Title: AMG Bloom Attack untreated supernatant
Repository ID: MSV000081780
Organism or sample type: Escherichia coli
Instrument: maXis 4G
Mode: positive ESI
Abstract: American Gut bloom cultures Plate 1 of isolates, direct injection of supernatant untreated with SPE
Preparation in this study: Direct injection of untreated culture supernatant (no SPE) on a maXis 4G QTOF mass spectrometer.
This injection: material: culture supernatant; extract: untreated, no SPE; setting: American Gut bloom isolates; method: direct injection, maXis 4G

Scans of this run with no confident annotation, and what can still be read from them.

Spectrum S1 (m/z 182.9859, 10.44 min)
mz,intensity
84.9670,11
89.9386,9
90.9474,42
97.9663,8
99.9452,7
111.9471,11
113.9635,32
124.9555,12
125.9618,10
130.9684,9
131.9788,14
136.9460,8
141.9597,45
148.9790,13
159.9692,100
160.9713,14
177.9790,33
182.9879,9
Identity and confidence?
Reads as inorganic or metal-containing ion. Confidence 0.80.

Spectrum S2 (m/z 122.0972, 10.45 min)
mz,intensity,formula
79.0506,18,
80.0546,6,
93.0526,7,
105.0482,5,
105.0697,100,C8H9+
106.0720,15,
106.9677,5,
109.8991,4,
122.0974,11,C8H12N+ (precursor)
Identity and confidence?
Ion formula C8H12N+; adduct and structure open. Class: Benzene and substituted derivatives. A better scan would help confirm this. Confidence 0.96.

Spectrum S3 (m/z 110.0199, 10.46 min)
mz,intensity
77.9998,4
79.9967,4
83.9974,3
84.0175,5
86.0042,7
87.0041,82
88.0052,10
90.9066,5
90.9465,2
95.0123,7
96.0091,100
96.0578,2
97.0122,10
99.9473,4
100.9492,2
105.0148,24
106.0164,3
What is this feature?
Probably not a sample metabolite as such: magnesium adduct ion, MgC2H7O2Na+. A better scan would help confirm this. Confidence 0.80.

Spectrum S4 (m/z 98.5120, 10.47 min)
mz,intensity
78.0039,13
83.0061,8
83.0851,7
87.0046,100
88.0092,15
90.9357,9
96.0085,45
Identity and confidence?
Formula: undetermined. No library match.

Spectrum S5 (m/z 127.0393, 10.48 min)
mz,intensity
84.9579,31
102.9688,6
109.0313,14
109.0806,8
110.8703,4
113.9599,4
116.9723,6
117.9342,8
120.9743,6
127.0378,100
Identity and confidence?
Ion formula probably C6H7O3+.

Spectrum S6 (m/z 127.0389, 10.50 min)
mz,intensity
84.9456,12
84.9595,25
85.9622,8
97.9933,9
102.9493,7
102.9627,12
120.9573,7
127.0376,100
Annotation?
Ion formula probably C6H7O3+. A better scan would help confirm this.

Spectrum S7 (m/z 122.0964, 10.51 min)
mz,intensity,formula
88.0253,4,
105.0705,100,C8H9+
106.0739,5,
108.0242,8,
111.0278,6,
111.9697,4,
113.9650,7,
117.9278,2,
117.9598,5,
122.0950,37,
Identity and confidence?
Ion formula C8H12N+; adduct and structure open. A better scan would help confirm this. Confidence 0.97.

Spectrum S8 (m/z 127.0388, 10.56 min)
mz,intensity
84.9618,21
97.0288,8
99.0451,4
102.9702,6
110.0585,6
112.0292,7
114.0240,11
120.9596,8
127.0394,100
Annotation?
Ion formula probably C6H7O3+. A better scan would help confirm this.

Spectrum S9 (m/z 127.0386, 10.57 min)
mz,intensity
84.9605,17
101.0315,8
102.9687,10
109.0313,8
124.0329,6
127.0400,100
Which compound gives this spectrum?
Ion formula probably C6H7O3+. A better scan would help confirm this.

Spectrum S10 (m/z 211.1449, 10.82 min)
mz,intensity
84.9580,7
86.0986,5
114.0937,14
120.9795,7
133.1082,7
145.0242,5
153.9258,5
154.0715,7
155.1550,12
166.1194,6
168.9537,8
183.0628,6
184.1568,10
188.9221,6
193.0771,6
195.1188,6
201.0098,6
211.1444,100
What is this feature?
C11H19N2O2+; most likely C11H18N2O2 as [M+H]+. No structure assigned.

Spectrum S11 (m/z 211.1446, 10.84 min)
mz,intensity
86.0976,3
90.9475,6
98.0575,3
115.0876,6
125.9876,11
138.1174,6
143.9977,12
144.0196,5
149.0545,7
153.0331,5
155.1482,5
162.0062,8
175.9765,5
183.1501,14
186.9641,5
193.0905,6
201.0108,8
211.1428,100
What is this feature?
Ion formula probably C11H19N2O2+.

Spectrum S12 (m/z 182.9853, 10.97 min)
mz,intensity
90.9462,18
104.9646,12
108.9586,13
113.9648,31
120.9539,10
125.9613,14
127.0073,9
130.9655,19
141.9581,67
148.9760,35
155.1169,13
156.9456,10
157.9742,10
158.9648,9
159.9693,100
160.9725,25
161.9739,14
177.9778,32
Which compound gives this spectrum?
Reads as inorganic or metal-containing ion. A better scan would help confirm this. Confidence 0.78.

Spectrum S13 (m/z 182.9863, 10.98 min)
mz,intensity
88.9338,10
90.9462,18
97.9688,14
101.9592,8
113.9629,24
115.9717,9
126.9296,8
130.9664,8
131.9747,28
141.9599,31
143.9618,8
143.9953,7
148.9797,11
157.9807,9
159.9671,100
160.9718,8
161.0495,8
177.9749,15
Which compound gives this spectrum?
Reads as inorganic or metal-containing ion. A better scan would help confirm this. Confidence 0.77.

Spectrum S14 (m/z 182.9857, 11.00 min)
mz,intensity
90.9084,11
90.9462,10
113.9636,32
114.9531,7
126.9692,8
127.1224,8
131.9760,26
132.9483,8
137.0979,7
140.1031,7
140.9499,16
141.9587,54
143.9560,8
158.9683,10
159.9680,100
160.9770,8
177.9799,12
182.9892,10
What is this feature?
Reads as inorganic or metal-containing ion. A better scan would help confirm this. Confidence 0.78.

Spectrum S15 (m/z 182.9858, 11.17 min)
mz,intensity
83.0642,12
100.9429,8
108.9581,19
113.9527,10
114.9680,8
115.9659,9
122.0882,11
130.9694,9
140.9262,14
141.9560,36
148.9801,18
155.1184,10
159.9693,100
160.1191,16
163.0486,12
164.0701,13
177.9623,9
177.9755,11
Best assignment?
Reads as inorganic or metal-containing ion. A better scan would help confirm this. Confidence 0.77.

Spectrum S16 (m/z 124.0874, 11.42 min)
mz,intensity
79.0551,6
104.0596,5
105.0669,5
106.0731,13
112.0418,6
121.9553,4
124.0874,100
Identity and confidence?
Ion formula probably C6H10N3+.

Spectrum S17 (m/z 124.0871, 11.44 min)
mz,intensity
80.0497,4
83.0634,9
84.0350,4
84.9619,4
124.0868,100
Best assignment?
Ion formula C6H10N3+; adduct and structure open.

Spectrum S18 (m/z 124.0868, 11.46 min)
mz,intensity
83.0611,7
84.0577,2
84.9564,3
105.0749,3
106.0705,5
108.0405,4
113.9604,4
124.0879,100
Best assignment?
Ion formula probably C6H10N3+.

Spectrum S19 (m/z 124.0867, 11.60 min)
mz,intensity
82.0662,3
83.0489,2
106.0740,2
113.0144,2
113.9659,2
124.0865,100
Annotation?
Ion formula probably C6H10N3+.

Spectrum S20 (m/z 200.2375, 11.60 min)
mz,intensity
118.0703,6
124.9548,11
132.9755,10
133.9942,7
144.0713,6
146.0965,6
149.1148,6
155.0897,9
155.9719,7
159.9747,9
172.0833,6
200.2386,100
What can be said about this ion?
Ion formula probably C13H30N+.

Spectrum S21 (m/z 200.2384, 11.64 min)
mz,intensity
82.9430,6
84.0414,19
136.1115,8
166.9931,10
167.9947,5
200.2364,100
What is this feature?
Ion formula probably C13H30N+.

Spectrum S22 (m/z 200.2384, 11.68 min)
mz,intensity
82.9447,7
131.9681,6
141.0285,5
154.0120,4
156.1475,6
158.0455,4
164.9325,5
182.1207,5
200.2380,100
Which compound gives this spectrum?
Ion formula probably C13H30N+.

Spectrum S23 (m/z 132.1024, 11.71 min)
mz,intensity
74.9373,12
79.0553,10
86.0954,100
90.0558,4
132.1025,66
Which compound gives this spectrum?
Ion formula C6H14NO2+; adduct and structure open. A better scan would help confirm this.

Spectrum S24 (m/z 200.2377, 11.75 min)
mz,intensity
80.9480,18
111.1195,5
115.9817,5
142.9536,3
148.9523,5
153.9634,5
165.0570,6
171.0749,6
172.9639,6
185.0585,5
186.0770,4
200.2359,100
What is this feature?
Ion formula probably C13H30N+.

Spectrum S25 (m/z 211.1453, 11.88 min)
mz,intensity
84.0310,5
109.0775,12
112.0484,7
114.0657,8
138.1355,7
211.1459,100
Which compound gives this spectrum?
Ion formula probably C11H19N2O2+.
